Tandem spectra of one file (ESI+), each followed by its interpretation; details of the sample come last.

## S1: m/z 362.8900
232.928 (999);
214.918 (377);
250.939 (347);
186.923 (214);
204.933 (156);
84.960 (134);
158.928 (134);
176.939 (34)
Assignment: Likely inorganic or metal-containing ion. (p = 0.80). Retention 13 s.

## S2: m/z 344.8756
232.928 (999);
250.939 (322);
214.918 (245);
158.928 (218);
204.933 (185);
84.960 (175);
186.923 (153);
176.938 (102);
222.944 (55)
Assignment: Likely inorganic or metal-containing ion. (p = 0.80). Retention 13 s.

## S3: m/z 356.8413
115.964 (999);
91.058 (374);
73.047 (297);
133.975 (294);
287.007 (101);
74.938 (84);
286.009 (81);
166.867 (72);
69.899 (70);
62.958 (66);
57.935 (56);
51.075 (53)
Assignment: Likely inorganic or metal-containing ion. (p = 0.80). Retention 495 s.

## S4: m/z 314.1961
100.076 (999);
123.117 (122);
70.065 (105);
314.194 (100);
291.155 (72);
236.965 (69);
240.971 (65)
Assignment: Ion formula probably C16H28NO5+. (p = 0.63). Retention 153 s.
Possible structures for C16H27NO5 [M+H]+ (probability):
- CCCCC1(C(=O)OCC)CC(CN2CCOCC2)OC1=O 46%
- other 54%
Annotated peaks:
- 70.065 C4H8N+
- 100.076 C5H10NO+
- 123.117 C9H15+
- 314.194 C16H28NO5+ precursor

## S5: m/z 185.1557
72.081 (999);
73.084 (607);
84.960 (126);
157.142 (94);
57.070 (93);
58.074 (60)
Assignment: Ion formula probably C10H19N2O+. The selected precursor is its M+2 isotope peak. (p = 0.60). Retention 201 s.

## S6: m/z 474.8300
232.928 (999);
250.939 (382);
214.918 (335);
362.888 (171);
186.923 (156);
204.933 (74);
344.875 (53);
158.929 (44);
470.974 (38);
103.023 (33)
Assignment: Likely inorganic or metal-containing ion. (p = 0.80). Retention 14 s.

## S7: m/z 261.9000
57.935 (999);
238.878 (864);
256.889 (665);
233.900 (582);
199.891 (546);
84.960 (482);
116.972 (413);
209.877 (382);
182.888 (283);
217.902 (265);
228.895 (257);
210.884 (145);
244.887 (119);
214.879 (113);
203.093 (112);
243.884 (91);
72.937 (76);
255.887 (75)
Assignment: Likely inorganic or metal-containing ion. (p = 0.80). Retention 712 s.

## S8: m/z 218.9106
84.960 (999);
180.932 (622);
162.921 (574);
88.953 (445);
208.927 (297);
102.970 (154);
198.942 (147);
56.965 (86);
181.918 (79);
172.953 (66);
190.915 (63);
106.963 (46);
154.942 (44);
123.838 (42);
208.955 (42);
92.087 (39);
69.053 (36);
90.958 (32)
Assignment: Likely inorganic or metal-containing ion. (p = 0.80). Retention 14 s.

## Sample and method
Mass spectrometer: Q Exactive
Sample: run type: blank
Data set: ABX 3D Mouse Plates 22-28
Repository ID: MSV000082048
